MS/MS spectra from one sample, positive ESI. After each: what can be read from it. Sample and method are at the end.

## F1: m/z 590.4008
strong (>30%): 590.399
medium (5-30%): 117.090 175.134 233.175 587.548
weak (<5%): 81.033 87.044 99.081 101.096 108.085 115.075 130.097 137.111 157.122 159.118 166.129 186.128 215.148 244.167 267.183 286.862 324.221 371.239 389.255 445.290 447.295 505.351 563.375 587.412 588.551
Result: Small ions: 130.097 C5H12N3O+, 115.075 C6H11O2+, 101.096 C6H13O+, 99.081 C6H11O+, 87.044 C4H7O2+. RT 8.8 min.

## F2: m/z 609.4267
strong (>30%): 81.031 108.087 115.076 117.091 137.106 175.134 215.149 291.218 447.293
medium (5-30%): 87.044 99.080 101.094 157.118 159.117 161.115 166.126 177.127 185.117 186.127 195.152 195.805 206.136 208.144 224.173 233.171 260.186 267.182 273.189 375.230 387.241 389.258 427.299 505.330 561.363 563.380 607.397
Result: Small ions: 159.117 C12H15+, 117.091 C6H13O2+, 99.080 C6H11O+, 87.044 C4H7O2+. RT 8.9 min.

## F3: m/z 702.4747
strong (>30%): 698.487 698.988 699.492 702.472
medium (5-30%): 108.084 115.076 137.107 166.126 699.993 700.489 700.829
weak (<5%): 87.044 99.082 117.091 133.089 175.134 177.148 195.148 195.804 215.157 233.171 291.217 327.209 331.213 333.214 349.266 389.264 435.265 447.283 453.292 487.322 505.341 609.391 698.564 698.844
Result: Small ions: 137.107 C8H13N2+, 115.076 C6H11O2+. RT 8.9 min.

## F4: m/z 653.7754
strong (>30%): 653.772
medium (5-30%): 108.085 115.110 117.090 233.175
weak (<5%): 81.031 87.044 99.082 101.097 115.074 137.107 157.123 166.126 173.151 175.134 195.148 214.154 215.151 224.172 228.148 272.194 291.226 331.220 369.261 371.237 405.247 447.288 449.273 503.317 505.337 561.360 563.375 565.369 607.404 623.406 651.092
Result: Small ions: 137.107 C8H13N2+, 101.097 C6H13O+, 87.044 C4H7O2+. RT 8.8 min.

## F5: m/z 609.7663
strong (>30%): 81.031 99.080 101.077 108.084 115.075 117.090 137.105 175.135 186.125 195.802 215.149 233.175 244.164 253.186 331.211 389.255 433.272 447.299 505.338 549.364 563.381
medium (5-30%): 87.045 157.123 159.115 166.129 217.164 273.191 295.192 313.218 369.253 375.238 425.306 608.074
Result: Small ions: 99.080 C6H11O+, 87.045 C4H7O2+. RT 8.9 min.

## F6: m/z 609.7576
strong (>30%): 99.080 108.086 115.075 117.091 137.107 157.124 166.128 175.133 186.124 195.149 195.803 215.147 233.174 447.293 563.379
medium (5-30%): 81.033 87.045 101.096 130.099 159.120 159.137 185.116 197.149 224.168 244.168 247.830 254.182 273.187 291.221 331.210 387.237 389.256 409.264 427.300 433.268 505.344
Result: Small ions: 137.107 C8H13N2+, 117.091 C6H13O2+, 101.096 C6H13O+. RT 8.9 min.

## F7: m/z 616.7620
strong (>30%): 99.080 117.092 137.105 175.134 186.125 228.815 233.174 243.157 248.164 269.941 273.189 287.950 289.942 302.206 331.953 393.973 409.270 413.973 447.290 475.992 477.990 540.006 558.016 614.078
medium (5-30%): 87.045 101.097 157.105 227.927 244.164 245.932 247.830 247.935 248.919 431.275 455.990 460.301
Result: Likely inorganic or metal-containing ion. This scan alone may not settle the call. RT 8.9 min.

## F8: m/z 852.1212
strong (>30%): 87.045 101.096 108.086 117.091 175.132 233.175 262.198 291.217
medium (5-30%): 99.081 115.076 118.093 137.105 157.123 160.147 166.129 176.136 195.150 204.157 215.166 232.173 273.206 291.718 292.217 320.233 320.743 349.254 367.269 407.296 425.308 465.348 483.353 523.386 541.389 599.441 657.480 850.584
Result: Small ions: 117.091 C6H13O2+, 101.096 C6H13O+, 99.081 C6H11O+. RT 8.8 min.

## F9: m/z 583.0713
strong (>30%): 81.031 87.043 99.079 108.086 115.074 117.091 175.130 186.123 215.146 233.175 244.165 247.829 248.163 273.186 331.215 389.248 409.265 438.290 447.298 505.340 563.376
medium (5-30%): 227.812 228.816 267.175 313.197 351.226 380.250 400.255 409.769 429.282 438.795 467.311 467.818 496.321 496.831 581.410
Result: Small ions: 117.091 C6H13O2+, 87.043 C4H7O2+. RT 8.8 min.

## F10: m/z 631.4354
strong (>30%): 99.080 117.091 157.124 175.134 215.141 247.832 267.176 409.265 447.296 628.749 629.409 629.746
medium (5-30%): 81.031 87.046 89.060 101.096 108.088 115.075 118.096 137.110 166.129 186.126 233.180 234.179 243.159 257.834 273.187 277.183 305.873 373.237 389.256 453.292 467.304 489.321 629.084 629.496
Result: Small ions: 117.091 C6H13O2+, 115.075 C6H11O2+, 99.080 C6H11O+, 89.060 C4H9O2+. Possible markers: 89.060 (polyethylene glycol unit). RT 8.9 min.

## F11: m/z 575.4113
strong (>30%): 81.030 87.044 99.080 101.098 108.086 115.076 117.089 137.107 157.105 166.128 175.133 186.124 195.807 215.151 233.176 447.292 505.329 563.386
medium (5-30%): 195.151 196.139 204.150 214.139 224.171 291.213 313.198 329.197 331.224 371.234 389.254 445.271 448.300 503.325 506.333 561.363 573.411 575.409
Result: Small ions: 137.107 C8H13N2+, 87.044 C4H7O2+. RT 8.8 min.

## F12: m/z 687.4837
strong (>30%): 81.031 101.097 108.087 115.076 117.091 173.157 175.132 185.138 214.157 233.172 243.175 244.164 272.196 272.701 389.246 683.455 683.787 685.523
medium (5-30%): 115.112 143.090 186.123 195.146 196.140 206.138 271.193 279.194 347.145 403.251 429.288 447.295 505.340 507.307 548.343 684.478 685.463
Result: Small ions: 117.091 C6H13O2+, 115.112 C7H15O+. RT 8.9 min.

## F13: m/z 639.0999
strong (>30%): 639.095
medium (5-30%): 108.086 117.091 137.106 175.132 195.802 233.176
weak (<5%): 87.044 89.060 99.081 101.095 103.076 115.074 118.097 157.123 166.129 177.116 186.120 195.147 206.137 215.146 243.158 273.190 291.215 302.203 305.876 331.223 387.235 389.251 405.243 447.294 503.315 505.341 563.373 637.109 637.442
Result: Small ions: 117.091 C6H13O2+, 103.076 C5H11O2+, 89.060 C4H9O2+, 87.044 C4H7O2+. Possible markers: 89.060 (polyethylene glycol unit). RT 8.8 min.

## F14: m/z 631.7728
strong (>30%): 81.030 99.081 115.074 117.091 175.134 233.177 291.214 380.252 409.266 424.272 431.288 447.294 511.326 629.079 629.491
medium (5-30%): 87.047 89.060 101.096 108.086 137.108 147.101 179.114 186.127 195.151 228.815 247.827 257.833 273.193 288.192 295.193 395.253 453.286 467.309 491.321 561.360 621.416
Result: Small ions: 117.091 C6H13O2+, 101.096 C6H13O+, 89.060 C4H9O2+. Possible markers: 89.060 (polyethylene glycol unit). RT 8.8 min.

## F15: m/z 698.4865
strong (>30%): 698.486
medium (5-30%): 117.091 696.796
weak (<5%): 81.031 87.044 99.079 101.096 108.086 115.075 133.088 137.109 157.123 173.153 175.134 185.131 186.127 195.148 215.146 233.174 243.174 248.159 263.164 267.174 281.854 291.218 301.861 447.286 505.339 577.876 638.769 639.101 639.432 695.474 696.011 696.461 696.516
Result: Small ions: 117.091 C6H13O2+, 87.044 C4H7O2+. RT 8.9 min.

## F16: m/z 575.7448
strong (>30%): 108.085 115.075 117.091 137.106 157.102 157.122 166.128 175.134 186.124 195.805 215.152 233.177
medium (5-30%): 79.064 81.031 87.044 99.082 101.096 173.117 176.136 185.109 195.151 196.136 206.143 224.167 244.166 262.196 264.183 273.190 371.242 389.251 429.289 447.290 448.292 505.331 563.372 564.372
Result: Small ions: 157.122 C9H17O2+, 137.106 C8H13N2+, 117.091 C6H13O2+, 115.075 C6H11O2+, 101.096 C6H13O+, 87.044 C4H7O2+. RT 8.8 min.
